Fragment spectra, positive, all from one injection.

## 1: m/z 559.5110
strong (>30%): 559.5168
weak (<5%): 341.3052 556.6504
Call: [M+Na]+ of C34H68N2O2; a weak lead is N-[2-(hexadecanoylamino)ethyl]hexadecanamide, CCCCCCCCCCCCCCCC(=O)NCCNC(=O)CCCCCCCCCCCCCCC or something close to it. Another ion of the same compound would help confirm this. (p = 0.61). Retention time: 3.9 min.

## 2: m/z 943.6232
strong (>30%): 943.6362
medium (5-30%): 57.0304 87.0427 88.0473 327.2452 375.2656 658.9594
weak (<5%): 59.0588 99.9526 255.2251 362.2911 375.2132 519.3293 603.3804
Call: Low-mass fragments fit 87.0427 C4H7O2+, 59.0588 C2H7N2+. Formula: undetermined. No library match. Retention time: 3.6 min.

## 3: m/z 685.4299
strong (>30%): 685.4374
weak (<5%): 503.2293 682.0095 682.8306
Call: Ion formula C42H63NaO4P+; adduct and structure open. Another ion of the same compound would help confirm this. Retention time: 3.8 min.

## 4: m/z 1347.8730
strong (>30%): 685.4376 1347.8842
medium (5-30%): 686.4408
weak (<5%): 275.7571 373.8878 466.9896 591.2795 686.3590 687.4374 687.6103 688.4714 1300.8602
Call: Ion formula C84H126NaO8P2+; adduct and structure open. Another ion of the same compound would help confirm this. Retention time: 3.8 min.

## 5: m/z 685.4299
strong (>30%): 685.4343 [C42H63NaO4P+ precursor]
weak (<5%): 57.0688 [C4H9+] 245.2278 [C18H29+] 342.2596 629.6073
Call: Likely Tris(2,4-di-tert-butylphenyl)phosphate, CC(C)(C)c1ccc(OP(=O)(Oc2ccc(C(C)(C)C)cc2C(C)(C)C)Oc2ccc(C(C)(C)C)cc2C(C)(C)C)c(C(C)(C)C)c1 (C42H63O4P, [M+Na]+). Another ion of the same compound would help confirm this. (p = 0.82). Retention time: 3.8 min.

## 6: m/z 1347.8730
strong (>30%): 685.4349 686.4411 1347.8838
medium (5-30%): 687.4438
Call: Ion formula C84H126NaO8P2+; adduct and structure open. Another ion of the same compound would help confirm this. Much of the strong signal is not assigned to this ion. Retention time: 3.7 min.

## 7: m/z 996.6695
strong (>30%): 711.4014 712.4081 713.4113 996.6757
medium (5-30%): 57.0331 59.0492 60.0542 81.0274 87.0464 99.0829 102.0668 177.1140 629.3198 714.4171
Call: Low-mass fragments fit 59.0492 C3H7O+, 57.0331 C3H5O+. Formula: undetermined. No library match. Retention time: 3.6 min.

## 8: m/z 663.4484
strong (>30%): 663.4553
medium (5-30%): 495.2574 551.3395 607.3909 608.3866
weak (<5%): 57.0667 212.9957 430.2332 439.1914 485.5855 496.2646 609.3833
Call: Ion formula C42H64O4P+; adduct and structure open. This scan alone may not settle the call. Retention time: 3.8 min.

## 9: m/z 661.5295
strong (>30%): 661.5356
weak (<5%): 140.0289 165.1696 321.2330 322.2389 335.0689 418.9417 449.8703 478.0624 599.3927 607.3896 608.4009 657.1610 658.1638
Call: Ion formula probably C39H74NaO6+. This scan alone may not settle the call. Retention time: 3.7 min.

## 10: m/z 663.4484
strong (>30%): 551.3261 [C34H48O4P+] 607.3908 [C38H56O4P+] 608.3903 663.4552 [C42H64O4P+ precursor]
medium (5-30%): 57.0678 439.2015 [C26H32O4P+] 495.2618 [C30H40O4P+] 552.3260 609.3894 610.4042
weak (<5%): 58.0717 383.1423 496.2570 553.3620
Call: C42H64O4P+; most likely C42H63O4P as [M+H]+. No structure assigned. This scan alone may not settle the call. (p = 0.81). Retention time: 3.7 min.
Structure candidates for C42H63O4P [M+H]+, most likely first: Tris(2,4-di-tert-butylphenyl)phosphate, CC(C)(C)c1ccc(OP(=O)(Oc2ccc(C(C)(C)C)cc2C(C)(C)C)Oc2ccc(C(C)(C)C)cc2C(C)(C)C)c(C(C)(C)C)c1: 15%; tris(2,6-ditert-butylphenyl) phosphate, CC(C)(C)c1cccc(C(C)(C)C)c1OP(=O)(Oc1c(C(C)(C)C)cccc1C(C)(C)C)Oc1c(C(C)(C)C)cccc1C(C)(C)C: 4%; something else: 81%

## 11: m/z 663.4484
strong (>30%): 663.4547 [C42H64O4P+ precursor]
medium (5-30%): 551.3203 607.3847 [C38H56O4P+] 608.3928
weak (<5%): 91.0550 [C7H7+] 383.1385 [C22H24O4P+] 384.1466 389.7992 439.2222 495.2022 495.2632 [C30H40O4P+] 496.2758 552.3188 609.4075 [C38H58O4P+]
Call: Likely Tris(2,4-di-tert-butylphenyl)phosphate, CC(C)(C)c1ccc(OP(=O)(Oc2ccc(C(C)(C)C)cc2C(C)(C)C)Oc2ccc(C(C)(C)C)cc2C(C)(C)C)c(C(C)(C)C)c1 (C42H63O4P, [M+H]+). (p = 0.84). Retention time: 3.8 min.
Structure candidates for C42H63O4P [M+H]+, most likely first: Tris(2,4-di-tert-butylphenyl)phosphate, CC(C)(C)c1ccc(OP(=O)(Oc2ccc(C(C)(C)C)cc2C(C)(C)C)Oc2ccc(C(C)(C)C)cc2C(C)(C)C)c(C(C)(C)C)c1: 84%; something else: 16%

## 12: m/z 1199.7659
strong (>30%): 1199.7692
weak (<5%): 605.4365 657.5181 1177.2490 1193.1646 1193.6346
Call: Ion formula probably C73H108NaO12+. This scan alone may not settle the call. Retention time: 3.4 min.

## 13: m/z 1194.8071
strong (>30%): 731.4281 1194.8011 [C73H112NO12+ precursor]
medium (5-30%): 115.0708 163.1134 187.1103 [C13H15O+] 404.3494 [C26H46NO2+] 565.2208 619.2803 729.3054 785.3437 [C45H53O12+] 841.4169 [C49H61O12+] 842.4105 [C48H60NO12+] 843.5242 [C48H75O12+] 954.5319 [C56H76NO12+]
Call: Ion formula probably C73H112NO12+. Another ion of the same compound would help confirm this. (p = 0.72). Retention time: 3.4 min.

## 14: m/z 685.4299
strong (>30%): 685.4357 [C42H63NaO4P+ precursor]
weak (<5%): 101.0966 [C6H13O+] 162.8182 249.1417 327.0798 337.1865 [C17H31NaO3P+] 553.9987 645.4259 679.4009
Call: Likely Tris(2,4-di-tert-butylphenyl)phosphate, CC(C)(C)c1ccc(OP(=O)(Oc2ccc(C(C)(C)C)cc2C(C)(C)C)Oc2ccc(C(C)(C)C)cc2C(C)(C)C)c(C(C)(C)C)c1 (C42H63O4P, [M+Na]+). Another ion of the same compound would help confirm this. (p = 0.82). Retention time: 3.8 min.

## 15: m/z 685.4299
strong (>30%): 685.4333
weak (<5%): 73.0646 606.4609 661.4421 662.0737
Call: Ion formula C42H63NaO4P+; adduct and structure open. Another ion of the same compound would help confirm this. Retention time: 3.8 min.

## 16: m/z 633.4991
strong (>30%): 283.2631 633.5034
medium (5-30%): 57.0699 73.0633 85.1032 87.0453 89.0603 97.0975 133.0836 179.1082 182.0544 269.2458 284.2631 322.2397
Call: Low-mass fragments fit 89.0603 C4H9O2+, 87.0453 C4H7O2+, 57.0699 C4H9+. Formula: undetermined. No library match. Retention time: 3.5 min.

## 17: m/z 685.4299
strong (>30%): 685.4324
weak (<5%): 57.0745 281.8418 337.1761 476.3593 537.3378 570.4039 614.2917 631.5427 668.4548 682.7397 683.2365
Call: Ion formula probably C42H63NaO4P+. Another ion of the same compound would help confirm this. Retention time: 3.9 min.

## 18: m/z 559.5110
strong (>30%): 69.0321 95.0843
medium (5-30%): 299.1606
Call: [M+Na]+ of C34H68N2O2; a weak lead is N-[2-(hexadecanoylamino)ethyl]hexadecanamide, CCCCCCCCCCCCCCCC(=O)NCCNC(=O)CCCCCCCCCCCCCCC or something close to it. Another ion of the same compound would help confirm this. (p = 0.53). Retention time: 3.9 min.

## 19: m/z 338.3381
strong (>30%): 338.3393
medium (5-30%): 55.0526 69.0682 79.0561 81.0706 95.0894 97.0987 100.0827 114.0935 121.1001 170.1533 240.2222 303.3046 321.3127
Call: Ion formula probably C22H44NO+. Retention time: 3.7 min.

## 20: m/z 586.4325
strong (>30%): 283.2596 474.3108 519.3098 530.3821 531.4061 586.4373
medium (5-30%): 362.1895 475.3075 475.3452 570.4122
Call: Ion formula probably C36H61NO3P+. This scan alone may not settle the call. Retention time: 3.6 min.

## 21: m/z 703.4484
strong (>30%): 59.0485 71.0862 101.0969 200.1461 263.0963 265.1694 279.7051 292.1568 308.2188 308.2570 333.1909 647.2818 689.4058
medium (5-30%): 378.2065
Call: Ion formula probably C42H64NaO7+. This scan alone may not settle the call. Retention time: 3.4 min.

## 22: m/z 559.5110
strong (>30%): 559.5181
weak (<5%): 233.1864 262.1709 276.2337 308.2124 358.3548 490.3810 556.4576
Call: Ion formula C34H68N2NaO2+; adduct and structure open. Another ion of the same compound would help confirm this. Retention time: 3.9 min.

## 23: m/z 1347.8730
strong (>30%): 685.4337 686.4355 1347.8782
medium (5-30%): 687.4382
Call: Ion formula C84H126NaO8P2+; adduct and structure open. Another ion of the same compound would help confirm this. Much of the strong signal is not assigned to this ion. Retention time: 3.8 min.

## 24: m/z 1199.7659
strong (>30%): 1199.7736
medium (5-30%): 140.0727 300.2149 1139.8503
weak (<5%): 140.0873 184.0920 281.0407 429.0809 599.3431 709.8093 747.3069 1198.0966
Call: Ion formula C73H108NaO12+; adduct and structure open. This scan alone may not settle the call. Retention time: 3.4 min.

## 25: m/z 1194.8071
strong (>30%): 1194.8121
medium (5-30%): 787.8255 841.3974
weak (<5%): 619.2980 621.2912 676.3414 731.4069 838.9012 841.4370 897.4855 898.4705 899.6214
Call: Ion formula probably C73H112NO12+. Another ion of the same compound would help confirm this. Retention time: 3.4 min.

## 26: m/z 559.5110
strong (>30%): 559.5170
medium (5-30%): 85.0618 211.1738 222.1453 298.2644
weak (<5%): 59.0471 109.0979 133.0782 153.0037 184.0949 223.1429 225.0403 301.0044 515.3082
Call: Ion formula C34H68N2NaO2+; adduct and structure open. Another ion of the same compound would help confirm this. Retention time: 3.6 min.

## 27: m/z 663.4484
strong (>30%): 663.4565 [C42H64O4P+ precursor]
medium (5-30%): 607.3880 [C38H56O4P+]
weak (<5%): 221.8091 383.1468 439.2050 [C26H32O4P+] 495.2729 496.2632 551.3262 [C34H48O4P+] 552.3395 608.3865 609.4137 610.4023 631.8907
Call: Ion formula probably C42H64O4P+. This scan alone may not settle the call. (p = 0.86). Retention time: 3.8 min.
Structure candidates for C42H63O4P [M+H]+, most likely first: Tris(2,4-di-tert-butylphenyl)phosphate, CC(C)(C)c1ccc(OP(=O)(Oc2ccc(C(C)(C)C)cc2C(C)(C)C)Oc2ccc(C(C)(C)C)cc2C(C)(C)C)c(C(C)(C)C)c1: 20%; CC(C)(C)c1cc(OP(=O)(Oc2ccc(C(C)(C)C)cc2C(C)(C)C)Oc2ccc(C(C)(C)C)cc2C(C)(C)C)cc(C(C)(C)C)c1: 4%; tris(2,6-ditert-butylphenyl) phosphate, CC(C)(C)c1cccc(C(C)(C)C)c1OP(=O)(Oc1c(C(C)(C)C)cccc1C(C)(C)C)Oc1c(C(C)(C)C)cccc1C(C)(C)C: 4%; tris(2,5-ditert-butylphenyl) phosphate, CC(C)(C)c1ccc(C(C)(C)C)c(OP(=O)(Oc2cc(C(C)(C)C)ccc2C(C)(C)C)Oc2cc(C(C)(C)C)ccc2C(C)(C)C)c1: 4%; something else: 68%

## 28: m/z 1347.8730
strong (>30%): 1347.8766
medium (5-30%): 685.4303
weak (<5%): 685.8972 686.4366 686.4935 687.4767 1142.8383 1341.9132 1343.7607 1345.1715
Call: Ion formula C84H126NaO8P2+; adduct and structure open. Another ion of the same compound would help confirm this. Retention time: 3.8 min.

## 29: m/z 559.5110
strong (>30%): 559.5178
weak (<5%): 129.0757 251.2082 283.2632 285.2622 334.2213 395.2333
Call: Ion formula probably C34H68N2NaO2+. Another ion of the same compound would help confirm this. Retention time: 3.7 min.

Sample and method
Organism: Antarctic bacteria
MS platform: Agilent QTOF
Study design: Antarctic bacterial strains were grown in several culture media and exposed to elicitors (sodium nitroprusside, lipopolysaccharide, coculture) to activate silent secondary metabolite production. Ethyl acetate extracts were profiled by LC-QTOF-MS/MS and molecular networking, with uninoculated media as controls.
Treatment: untreated control
Medium: SCA
Project: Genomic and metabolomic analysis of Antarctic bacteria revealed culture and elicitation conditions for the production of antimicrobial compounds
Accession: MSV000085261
